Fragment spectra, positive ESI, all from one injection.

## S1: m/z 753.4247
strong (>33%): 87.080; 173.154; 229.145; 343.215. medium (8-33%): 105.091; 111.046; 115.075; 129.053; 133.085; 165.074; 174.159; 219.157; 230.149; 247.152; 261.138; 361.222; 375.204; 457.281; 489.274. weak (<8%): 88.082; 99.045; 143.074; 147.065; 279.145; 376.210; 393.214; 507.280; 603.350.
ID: [M+H]+ of C36H64O16; probably CCC(C)C(O)C(=O)OC(C(=O)OC(C(=O)OC(C(=O)OC(C(=O)OCC(O)C(O)C(O)C(O)CO)C(C)CC)C(C)CC)C(C)CC)C(C)CC or a near isomer. Likely class: Peptidomimetics. RT = 3.9 min.
Possible structures for C36H64O16 [M+H]+ (probability): CCC(C)C(O)C(=O)OC(C(=O)OC(C(=O)OC(C(=O)OC(C(=O)OCC(O)C(O)C(O)C(O)CO)C(C)CC)C(C)CC)C(C)CC)C(C)CC 48% | Hormonemate C, CCC(C)C(O)C(=O)OC(C(=O)OC(C(=O)OC(C(=O)OC(C(=O)OC(C(O)CO)C(O)C(O)CO)C(C)CC)C(C)CC)C(C)CC)C(C)CC 7% | other 45%
Peak formulas, by exact mass: 603.350 C34H51O9+ loss of C2H14O7 | 507.280 C24H43O11+ | 489.274 C24H41O10+ | 457.281 C24H41O8+ | 393.214 C18H33O9+ | 375.204 C18H31O8+ | 361.222 C18H33O7+ | 343.215 C18H31O6+ | 279.145 C12H23O7+ | 247.152 C12H23O5+ | 229.145 C12H21O4+ | 219.157 C11H23O4+ | 173.154 C10H21O2+ | 165.074 C6H13O5+ | 147.065 C6H11O4+ | 133.085 C6H13O3+ | 129.053 C6H9O3+ | 115.075 C6H11O2+ | 111.046 C6H7O2+ | 105.091 C5H13O2+ | 99.045 C5H7O2+ | 87.080 C5H11O+

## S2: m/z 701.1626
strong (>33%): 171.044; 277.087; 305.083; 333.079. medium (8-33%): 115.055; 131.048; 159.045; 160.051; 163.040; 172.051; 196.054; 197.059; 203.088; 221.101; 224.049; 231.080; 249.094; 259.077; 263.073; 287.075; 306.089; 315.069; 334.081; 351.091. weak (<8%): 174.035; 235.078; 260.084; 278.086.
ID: Best ion formula, uncertain: C40H29O12+. Another ion of the same compound would help confirm this. RT = 2.9 min.
Peak formulas, by exact mass: 315.069 C13H15O9+ | 305.083 C19H13O4+ | 287.075 C12H15O8+ | 277.087 C18H13O3+ | 259.077 C18H11O2+ | 235.078 C16H11O2+ | 231.080 C17H11O+ | 197.059 C13H9O2+ | 171.044 C11H7O2+ | 163.040 C9H7O3+ | 159.045 C10H7O2+ | 131.048 C9H7O+ | 115.055 C9H7+

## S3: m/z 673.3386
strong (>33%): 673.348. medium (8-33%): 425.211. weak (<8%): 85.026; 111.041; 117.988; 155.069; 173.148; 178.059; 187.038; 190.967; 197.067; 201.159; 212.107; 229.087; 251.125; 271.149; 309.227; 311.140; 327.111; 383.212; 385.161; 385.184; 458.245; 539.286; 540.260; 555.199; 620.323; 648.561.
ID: C31H54NaO14+; most likely C31H54O14 as [M+Na]+. No structure assigned. Another ion of the same compound would help confirm this. RT = 4.0 min.
Peak formulas, by exact mass: 673.348 C31H54NaO14+ (precursor) | 425.211 C20H34NaO8+ | 309.227 C15H33O6+ | 229.087 C14H13O3+ | 197.067 C6H13O7+ | 190.967 CH3O11+ | 111.041 C4H8NaO2+ | 85.026 C2H6NaO2+

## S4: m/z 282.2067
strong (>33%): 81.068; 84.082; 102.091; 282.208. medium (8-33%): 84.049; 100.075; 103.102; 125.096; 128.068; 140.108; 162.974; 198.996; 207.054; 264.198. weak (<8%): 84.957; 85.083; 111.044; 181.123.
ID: C16H28NO3+; most likely C16H27NO3 as [M+H]+. No structure assigned. Likely class: Pyrrolidines. RT = 3.2 min.
Possible structures for C16H27NO3 [M+H]+ (probability): CC=CCCCCC(=O)C(C)C(=O)N1CCCC1CO 47% | other 53%
Peak formulas, by exact mass: 282.208 C16H28NO3+ (precursor) | 264.198 C16H26NO2+ loss of H2O | 181.123 C11H17O2+ loss of C5H11NO | 140.108 C8H14NO+ loss of C8H14O2 | 125.096 C8H13O+ loss of C8H15NO2 | 111.044 C6H7O2+ loss of C10H21NO | 102.091 C5H12NO+ loss of C11H16O2 | 100.075 C5H10NO+ loss of C11H18O2 | 84.082 C5H10N+ loss of C11H18O3

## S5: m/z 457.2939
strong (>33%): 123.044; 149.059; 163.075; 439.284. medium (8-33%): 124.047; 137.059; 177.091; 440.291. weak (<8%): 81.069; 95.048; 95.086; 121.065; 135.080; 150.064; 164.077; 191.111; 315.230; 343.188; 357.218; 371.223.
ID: C28H41O5+; most likely C28H40O5 as [M+H]+. No structure assigned. RT = 3.6 min.
Peak formulas, by exact mass: 439.284 C28H39O4+ loss of H2O | 315.230 C21H31O2+ loss of C7H10O3 | 177.091 C11H13O2+ | 163.075 C10H11O2+ | 149.059 C9H9O2+ | 137.059 C8H9O2+ | 135.080 C9H11O+ | 123.044 C7H7O2+ | 95.086 C7H11+

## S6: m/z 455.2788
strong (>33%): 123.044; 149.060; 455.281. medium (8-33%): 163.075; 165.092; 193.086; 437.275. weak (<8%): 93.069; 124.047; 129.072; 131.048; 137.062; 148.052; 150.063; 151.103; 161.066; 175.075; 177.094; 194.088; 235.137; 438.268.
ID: C28H39O5+; most likely C28H38O5 as [M+H]+. No structure assigned. RT = 3.5 min.
Possible structures for C28H38O5 [M+H]+ (probability): O=C(CCCC=CCCCCCCCCCc1cc(O)cc(O)c1)Cc1cc(O)cc(O)c1 (in silico) 8% | COc1cc(O)cc(C(=O)CCCCCCCCC=CCCCCc2cc(O)cc(O)c2)c1 (in silico) 5% | other 87%
Peak formulas, by exact mass: 455.281 C28H39O5+ (precursor) | 193.086 C11H13O3+ | 175.075 C11H11O2+ | 165.092 C10H13O2+ | 163.075 C10H11O2+ | 149.060 C9H9O2+ | 123.044 C7H7O2+

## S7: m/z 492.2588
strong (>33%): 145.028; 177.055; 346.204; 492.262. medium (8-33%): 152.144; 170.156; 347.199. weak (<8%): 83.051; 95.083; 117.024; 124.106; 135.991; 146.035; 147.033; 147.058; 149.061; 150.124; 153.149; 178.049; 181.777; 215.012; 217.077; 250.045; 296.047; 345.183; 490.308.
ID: Best ion formula, uncertain: C26H38NO8+. RT = 2.2 min.
Possible structures for C26H37NO8 [M+H]+ (probability): COc1cc(C=CC(=O)OCC2CCCN3CCCCC23)ccc1OC1OC(C)C(O)C(O)C1O 16% | other 84%
Peak formulas, by exact mass: 492.262 C26H38NO8+ (precursor) | 347.199 C24H27O2+ loss of C2H11NO6 | 346.204 C20H28NO4+ loss of C6H10O4 | 177.055 C10H9O3+ | 170.156 C10H20NO+ | 152.144 C10H18N+ | 149.061 C9H9O2+ | 145.028 C9H5O2+

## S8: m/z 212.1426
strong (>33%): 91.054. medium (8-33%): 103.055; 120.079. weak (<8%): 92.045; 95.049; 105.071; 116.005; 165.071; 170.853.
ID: [M+H]+ of C15H17N, probably benethamine, c1ccc(CCNCc2ccccc2)cc1. Likely class: Benzene and substituted derivatives. RT = 2.3 min.
Possible structures for C15H17N [M+H]+ (probability): benethamine, c1ccc(CCNCc2ccccc2)cc1 81% | other 19%
Peak formulas, by exact mass: 120.079 C8H10N+ loss of C7H8 | 105.071 C8H9+ from *CCc1ccccc1 | 103.055 C8H7+ loss of C7H11N | 91.054 C7H7+ benzyl/tropylium

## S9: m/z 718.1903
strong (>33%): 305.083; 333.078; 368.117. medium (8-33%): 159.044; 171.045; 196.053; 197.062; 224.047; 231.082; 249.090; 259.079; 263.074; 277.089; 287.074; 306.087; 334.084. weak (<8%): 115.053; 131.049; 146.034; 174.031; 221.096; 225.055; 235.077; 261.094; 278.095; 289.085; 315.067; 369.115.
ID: Tentatively O=C1C=CC2(Oc3cccc4cccc(c34)O2)C23OC12C(O)C=CC3O or a related isomer (C20H14O6, [2M+NH4]+). Another ion of the same compound would help confirm this. RT = 2.9 min.
Peak formulas, by exact mass: 305.083 C19H13O4+ | 289.085 C19H13O3+ | 263.074 C10H15O8+ | 259.079 C11H15O7+ | 249.090 C17H13O2+ | 235.077 C16H11O2+ | 231.082 C17H11O+ | 225.055 C14H9O3+ | 221.096 C16H13O+ | 197.062 C13H9O2+ | 171.045 C11H7O2+ | 159.044 C10H7O2+ | 131.049 C9H7O+ | 115.053 C9H7+

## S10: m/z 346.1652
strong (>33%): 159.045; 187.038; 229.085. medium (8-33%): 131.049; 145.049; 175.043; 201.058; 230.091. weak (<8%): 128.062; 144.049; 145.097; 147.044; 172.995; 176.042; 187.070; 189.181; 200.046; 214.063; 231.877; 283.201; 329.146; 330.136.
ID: Best ion formula, uncertain: C19H24NO5+. RT = 3.8 min.
Possible structures for C19H20O5 [M+NH4]+ (probability): Columbianadin, CC=C(C)C(=O)OC(C)(C)C1Cc2c(ccc3ccc(=O)oc23)O1 13% | CC=C(C)C(=O)OC(C)(C)C1Cc2ccc3ccc(=O)oc3c2O1 6% | other 81%
Peak formulas, by exact mass: 330.136 C18H20NO5+ loss of CH4 | 229.085 C14H13O3+ loss of C5H11NO2 | 187.038 C11H7O3+ loss of C8H17NO2 | 159.045 C10H7O2+ loss of C9H17NO3 | 147.044 C9H7O2+ loss of C10H17NO3 | 145.049 C6H9O4+ | 131.049 C9H7O+

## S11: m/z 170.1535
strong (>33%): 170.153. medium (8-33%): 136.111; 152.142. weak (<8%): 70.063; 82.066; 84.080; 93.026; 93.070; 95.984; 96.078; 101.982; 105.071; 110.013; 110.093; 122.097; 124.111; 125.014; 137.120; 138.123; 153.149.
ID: C10H20NO+; most likely C10H19NO as [M+H]+. No structure assigned. RT = 0.6 min.
Possible structures for C10H19NO [M+H]+ (probability): OCC1CCCCN2CCCC12 17% | (1-methyl-3,5,6,7,8,8a-hexahydro-2H-indolizin-1-yl)methanol, CC1(CO)CCN2CCCCC21 5% | 7,8-dimethyl-2,3,5,6,7,8a-hexahydro-1H-indolizin-8-ol, CC1CCN2CCCC2C1(C)O 4% | Lupinine, OCC1CCCN2CCCCC12 4% | other 70%
Peak formulas, by exact mass: 170.153 C10H20NO+ (precursor) | 152.142 C10H18N+ loss of H2O | 136.111 C9H14N+ loss of CH6O | 124.111 C8H14N+ loss of C2H6O | 122.097 C8H12N+ loss of C2H8O | 93.070 C7H9+ loss of C3H11NO | 84.080 C5H10N+ loss of C5H10O | 82.066 C5H8N+ loss of C5H12O

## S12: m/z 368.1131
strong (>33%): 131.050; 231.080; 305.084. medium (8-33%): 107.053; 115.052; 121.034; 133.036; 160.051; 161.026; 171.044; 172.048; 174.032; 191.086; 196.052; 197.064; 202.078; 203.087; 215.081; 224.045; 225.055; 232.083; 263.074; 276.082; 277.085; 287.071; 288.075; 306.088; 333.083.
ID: Tentatively O=C1C=CC2(Oc3cccc4cccc(c34)O2)C23OC12C(O)C=CC3O or a related isomer (C20H14O6, [M+NH4]+). RT = 2.9 min.
Possible structures for C20H14O6 [M+NH4]+ (probability): O=C1C=CC2(Oc3cccc4cccc(c34)O2)C23OC12C(O)C=CC3O 49% | Palmarumycin C12, Oc1ccc(O)c2c1C(O)C1OC1C21Oc2cccc3cccc(c23)O1 14% | other 37%
Peak formulas, by exact mass: 305.084 C19H13O4+ loss of CH5NO2 | 287.071 C19H11O3+ loss of CH7NO3 | 277.085 C18H13O3+ loss of C2H5NO3 | 231.080 C17H11O+ loss of C3H7NO5 | 225.055 C14H9O3+ loss of C6H9NO3 | 203.087 C16H11+ loss of C4H7NO6 | 191.086 C15H11+ loss of C5H7NO6 | 171.044 C11H7O2+ loss of C9H11NO4 | 131.050 C9H7O+

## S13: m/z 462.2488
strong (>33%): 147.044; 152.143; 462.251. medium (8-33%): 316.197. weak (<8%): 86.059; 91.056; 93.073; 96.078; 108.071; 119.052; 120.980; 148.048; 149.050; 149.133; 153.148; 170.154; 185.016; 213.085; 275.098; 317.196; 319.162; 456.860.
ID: [M+H]+ of C25H35NO7; probably CC1OC(Oc2ccc(C=CC(=O)OCC3CCCN4CCCCC34)cc2)C(O)C(O)C1O or a near isomer. RT = 2.2 min.
Possible structures for C25H35NO7 [M+H]+ (probability): CC1OC(Oc2ccc(C=CC(=O)OCC3CCCN4CCCCC34)cc2)C(O)C(O)C1O 70% | other 30%
Peak formulas, by exact mass: 462.251 C25H36NO7+ (precursor) | 170.154 C10H20NO+ | 152.143 C10H18N+ | 147.044 C9H7O2+

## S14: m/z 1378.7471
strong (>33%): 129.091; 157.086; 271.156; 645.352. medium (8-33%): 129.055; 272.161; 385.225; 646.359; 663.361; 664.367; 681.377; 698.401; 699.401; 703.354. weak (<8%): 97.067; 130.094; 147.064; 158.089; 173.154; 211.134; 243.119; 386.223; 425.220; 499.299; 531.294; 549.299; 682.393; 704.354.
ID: [2M+NH4]+ of C32H56O15, probably CCC(C)C(OC(C)=O)C(=O)OC(C(=O)OC(C(=O)OC(C(=O)OCC(O)C(O)C(O)C(O)CO)C(C)CC)C(C)CC)C(C)CC. Another ion of the same compound would help confirm this. RT = 3.9 min.
Peak formulas, by exact mass: 499.299 C37H39O+ | 385.225 C20H33O7+ | 271.156 C14H23O5+ from *C(=O)C(OC(=O)C(OC(C)=O)C(C)CC)C(C)CC | 173.154 C10H21O2+ | 157.086 C8H13O3+ from *C(=O)C(OC(C)=O)C(C)CC | 129.091 C7H13O2+ from *C(OC(C)=O)C(C)CC | 129.055 C6H9O3+ | 97.067 C6H9O+

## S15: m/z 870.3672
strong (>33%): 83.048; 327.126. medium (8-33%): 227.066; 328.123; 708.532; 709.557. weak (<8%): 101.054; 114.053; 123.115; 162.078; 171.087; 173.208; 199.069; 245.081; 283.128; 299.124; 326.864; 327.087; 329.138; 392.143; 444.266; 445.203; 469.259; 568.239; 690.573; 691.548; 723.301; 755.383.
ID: Best ion formula, uncertain: C48H56NO14+. RT = 4.2 min.
Peak formulas, by exact mass: 755.383 C45H55O10+ loss of C3HNO4 | 329.138 C19H21O5+ | 328.123 C11H22NO10+ | 327.087 C18H15O6+ | 162.078 C6H12NO4+ | 123.115 C9H15+ | 83.048 C5H7O+

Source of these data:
Acquired on: Maxis II HD Bruker q-TOF
Preparation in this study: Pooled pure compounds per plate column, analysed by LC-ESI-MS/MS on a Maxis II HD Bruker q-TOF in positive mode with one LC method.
Material: (E)-1-[2-(hydroxymethyl)pyrrolidin-1-yl]-2-methyldec-8-ene-1,3-dione
Run type: standard
Data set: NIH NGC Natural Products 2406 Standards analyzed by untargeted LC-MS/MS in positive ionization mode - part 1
